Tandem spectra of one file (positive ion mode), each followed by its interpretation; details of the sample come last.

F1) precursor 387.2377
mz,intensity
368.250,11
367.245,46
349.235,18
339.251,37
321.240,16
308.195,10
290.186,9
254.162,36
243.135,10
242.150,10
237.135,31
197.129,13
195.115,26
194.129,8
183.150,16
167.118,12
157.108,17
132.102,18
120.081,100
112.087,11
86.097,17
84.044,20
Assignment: Low-mass fragments fit 157.108 C6H13N4O+, 120.081 C8H10N+, 86.097 C5H12N+, 84.044 C4H6NO+. Eluted at 250 s.

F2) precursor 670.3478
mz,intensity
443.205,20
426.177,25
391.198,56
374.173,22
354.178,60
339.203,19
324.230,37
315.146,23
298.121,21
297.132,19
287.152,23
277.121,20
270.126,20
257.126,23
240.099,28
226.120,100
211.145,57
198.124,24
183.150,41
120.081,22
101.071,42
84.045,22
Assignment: Low-mass fragments fit 120.081 C8H10N+, 101.071 C4H9N2O+, 84.045 C4H6NO+. Eluted at 250 s.

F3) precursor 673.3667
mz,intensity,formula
443.204,41,C21H27N6O5+
426.178,38,C21H24N5O5+
391.197,55,
374.172,30,C19H24N3O5+
355.177,24,
354.178,65,C15H24N5O5+
324.231,26,C17H30N3O3+
315.145,40,
298.121,35,
297.133,36,
287.151,30,
270.126,34,C17H18O3+•
269.140,21,
257.124,26,
226.120,100,C10H16N3O3+
211.144,57,C11H19N2O2+
198.124,33,C9H16N3O2+
183.149,45,C10H19N2O+
166.088,24,
120.082,34,C8H10N+
101.072,43,C4H9N2O+
86.097,27,C5H12N+
Assignment: Best ion formula, uncertain: C32H49N8O8+. Eluted at 252 s.

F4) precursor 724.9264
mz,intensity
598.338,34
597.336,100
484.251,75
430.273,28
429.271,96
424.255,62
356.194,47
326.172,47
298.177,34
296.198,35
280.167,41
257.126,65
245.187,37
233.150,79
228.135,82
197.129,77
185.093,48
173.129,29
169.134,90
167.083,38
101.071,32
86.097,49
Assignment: Low-mass fragments fit 101.071 C4H9N2O+, 86.097 C5H12N+. Eluted at 254 s.

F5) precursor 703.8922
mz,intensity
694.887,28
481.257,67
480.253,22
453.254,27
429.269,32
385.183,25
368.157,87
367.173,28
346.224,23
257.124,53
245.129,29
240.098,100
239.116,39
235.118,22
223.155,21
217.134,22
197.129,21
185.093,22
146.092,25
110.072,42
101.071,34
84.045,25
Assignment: Low-mass fragments fit 146.092 C5H12N3O2+, 101.071 C4H9N2O+, 84.045 C4H6NO+. Eluted at 255 s.

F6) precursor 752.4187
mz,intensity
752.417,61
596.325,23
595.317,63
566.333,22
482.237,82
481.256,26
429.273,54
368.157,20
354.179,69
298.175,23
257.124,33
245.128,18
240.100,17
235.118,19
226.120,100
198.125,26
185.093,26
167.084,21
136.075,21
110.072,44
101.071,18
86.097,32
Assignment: Low-mass fragments fit 110.072 C5H8N3+, 101.071 C4H9N2O+, 86.097 C5H12N+. Eluted at 255 s.

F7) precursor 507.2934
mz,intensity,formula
498.266,21,
482.345,32,
481.256,30,
370.210,32,C16H28N5O5+
257.125,33,C10H17N4O4+
245.129,40,C14H17N2O2+
242.151,62,C11H20N3O3+
240.099,30,C10H14N3O4+
239.151,47,
239.115,21,C10H15N4O3+
225.123,23,C11H17N2O3+
217.134,42,C13H17N2O+
155.082,28,C7H11N2O2+
146.094,26,C5H12N3O2+
132.102,41,C6H14NO2+
131.119,33,C6H15N2O+
129.067,21,C5H9N2O2+
120.081,25,C8H10N+
110.071,62,C5H8N3+
101.072,22,C4H9N2O+
86.097,100,C5H12N+
84.045,28,C4H6NO+
Assignment: Best ion formula, uncertain: C24H39N6O6+. Eluted at 256 s.

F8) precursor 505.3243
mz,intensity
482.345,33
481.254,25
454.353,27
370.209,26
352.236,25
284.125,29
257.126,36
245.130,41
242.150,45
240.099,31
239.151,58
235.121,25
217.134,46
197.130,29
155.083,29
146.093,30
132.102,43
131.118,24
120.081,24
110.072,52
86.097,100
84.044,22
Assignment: Low-mass fragments fit 146.093 C5H12N3O2+, 120.081 C8H10N+, 86.097 C5H12N+, 84.044 C4H6NO+. Eluted at 257 s.

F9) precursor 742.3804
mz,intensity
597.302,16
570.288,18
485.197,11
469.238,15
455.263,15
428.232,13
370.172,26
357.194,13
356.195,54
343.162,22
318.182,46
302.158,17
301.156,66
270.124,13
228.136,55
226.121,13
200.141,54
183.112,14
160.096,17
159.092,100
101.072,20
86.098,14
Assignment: Low-mass fragments fit 159.092 C10H11N2+, 101.072 C4H9N2O+. Eluted at 257 s.

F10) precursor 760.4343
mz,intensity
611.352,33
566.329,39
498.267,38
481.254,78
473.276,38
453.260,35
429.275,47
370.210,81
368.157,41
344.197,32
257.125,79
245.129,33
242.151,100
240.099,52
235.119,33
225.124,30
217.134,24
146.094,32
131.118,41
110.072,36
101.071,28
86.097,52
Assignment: Low-mass fragments fit 101.071 C4H9N2O+, 86.097 C5H12N+. Eluted at 258 s.

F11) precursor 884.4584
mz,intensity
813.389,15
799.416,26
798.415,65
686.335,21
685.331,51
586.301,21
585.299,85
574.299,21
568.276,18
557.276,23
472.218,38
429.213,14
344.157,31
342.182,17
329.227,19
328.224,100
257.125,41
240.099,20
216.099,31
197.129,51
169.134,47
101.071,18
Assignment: Low-mass fragments fit 101.071 C4H9N2O+. Eluted at 259 s.

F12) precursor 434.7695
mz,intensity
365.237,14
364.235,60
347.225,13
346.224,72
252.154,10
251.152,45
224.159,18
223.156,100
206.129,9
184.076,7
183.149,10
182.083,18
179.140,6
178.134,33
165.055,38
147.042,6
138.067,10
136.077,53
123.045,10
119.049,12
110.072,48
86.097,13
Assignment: Low-mass fragments fit 138.067 C6H8N3O+, 136.077 C8H10NO+, 123.045 C7H7O2+, 110.072 C5H8N3+, 86.097 C5H12N+. Eluted at 259 s.

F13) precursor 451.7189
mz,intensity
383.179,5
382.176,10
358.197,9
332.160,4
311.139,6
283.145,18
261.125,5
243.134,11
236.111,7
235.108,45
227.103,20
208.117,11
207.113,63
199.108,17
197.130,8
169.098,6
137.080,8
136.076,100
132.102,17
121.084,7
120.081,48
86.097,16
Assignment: Low-mass fragments fit 136.076 C8H10NO+, 120.081 C8H10N+, 86.097 C5H12N+. Eluted at 260 s.

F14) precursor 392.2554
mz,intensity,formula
245.186,4,C12H25N2O3+
234.168,3,
233.165,21,C14H21N2O+
121.085,10,
120.081,100,C8H10N+
103.054,2,
86.097,19,C5H12N+
Assignment: Tentatively Phe-Leu-Ile, CCC(C)C(NC(=O)C(CC(C)C)NC(=O)C(N)Cc1ccccc1)C(=O)O or a related isomer (C21H33N3O4, [M+H]+). Class: Polypeptides. Eluted at 261 s.

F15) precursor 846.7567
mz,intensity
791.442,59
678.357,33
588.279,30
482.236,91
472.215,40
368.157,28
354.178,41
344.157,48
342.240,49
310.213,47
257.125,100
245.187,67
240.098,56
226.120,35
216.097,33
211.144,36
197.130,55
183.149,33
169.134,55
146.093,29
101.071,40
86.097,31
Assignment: Best ion formula, uncertain: C53H100NO6+. Some main peaks are unassigned, so the spectrum may be mixed. Eluted at 262 s.

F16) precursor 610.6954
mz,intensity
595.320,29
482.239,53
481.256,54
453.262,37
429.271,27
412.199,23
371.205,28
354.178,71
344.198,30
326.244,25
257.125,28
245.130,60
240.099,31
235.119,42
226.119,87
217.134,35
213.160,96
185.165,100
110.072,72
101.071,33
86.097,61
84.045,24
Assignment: Low-mass fragments fit 101.071 C4H9N2O+, 86.097 C5H12N+, 84.045 C4H6NO+. Eluted at 264 s.

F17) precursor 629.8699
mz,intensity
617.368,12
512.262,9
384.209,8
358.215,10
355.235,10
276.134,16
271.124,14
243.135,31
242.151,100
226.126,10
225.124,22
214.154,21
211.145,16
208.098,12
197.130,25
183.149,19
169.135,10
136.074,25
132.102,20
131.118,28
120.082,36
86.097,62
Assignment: Low-mass fragments fit 169.135 C9H17N2O+, 120.082 C8H10N+, 86.097 C5H12N+. Eluted at 267 s.

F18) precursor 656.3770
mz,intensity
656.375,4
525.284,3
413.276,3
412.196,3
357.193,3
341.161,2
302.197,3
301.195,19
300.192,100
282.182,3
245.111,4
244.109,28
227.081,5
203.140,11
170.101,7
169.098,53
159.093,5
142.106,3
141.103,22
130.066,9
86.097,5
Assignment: Low-mass fragments fit 159.093 C10H11N2+, 130.066 C9H8N+, 86.097 C5H12N+. Formula candidates: C32H54N3O11+, score 0.09. Eluted at 269 s.

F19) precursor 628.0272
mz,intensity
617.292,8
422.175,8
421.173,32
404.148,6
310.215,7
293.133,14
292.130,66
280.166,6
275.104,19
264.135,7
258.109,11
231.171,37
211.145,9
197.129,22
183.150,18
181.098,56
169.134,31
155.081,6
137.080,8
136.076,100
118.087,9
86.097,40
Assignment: Low-mass fragments fit 118.087 C5H12NO2+, 86.097 C5H12N+. Eluted at 270 s.

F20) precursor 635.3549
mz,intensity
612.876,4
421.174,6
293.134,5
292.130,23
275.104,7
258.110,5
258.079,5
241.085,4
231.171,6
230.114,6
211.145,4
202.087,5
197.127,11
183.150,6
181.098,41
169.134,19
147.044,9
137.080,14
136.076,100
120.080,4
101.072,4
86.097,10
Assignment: Low-mass fragments fit 169.134 C9H17N2O+, 86.097 C5H12N+. Eluted at 272 s.

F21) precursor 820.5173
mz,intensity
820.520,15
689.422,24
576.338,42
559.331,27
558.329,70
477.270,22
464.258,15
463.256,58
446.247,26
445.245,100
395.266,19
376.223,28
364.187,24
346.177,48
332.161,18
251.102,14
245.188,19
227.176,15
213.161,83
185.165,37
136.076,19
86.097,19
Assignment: Low-mass fragments fit 136.076 C8H10NO+, 86.097 C5H12N+. Eluted at 273 s.

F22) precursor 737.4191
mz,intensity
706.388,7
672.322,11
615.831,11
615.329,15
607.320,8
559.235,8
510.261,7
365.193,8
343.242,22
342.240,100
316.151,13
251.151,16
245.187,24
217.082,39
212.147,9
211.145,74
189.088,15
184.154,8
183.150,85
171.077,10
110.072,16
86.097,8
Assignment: Low-mass fragments fit 171.077 C7H11N2O3+, 110.072 C5H8N3+, 86.097 C5H12N+. Formula candidates: C33H61N4O14+, score 0.08. Eluted at 274 s.

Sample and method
Species: Kyphosus
Mass spectrometer: maXis
Material: gut digesta
Method: polar C18, ESI positive, DDA, maXis HD
Gut section: stomach
Extract: 50% MeOH/H2O
Project: Fishgut Samples from Kona June 2019
MassIVE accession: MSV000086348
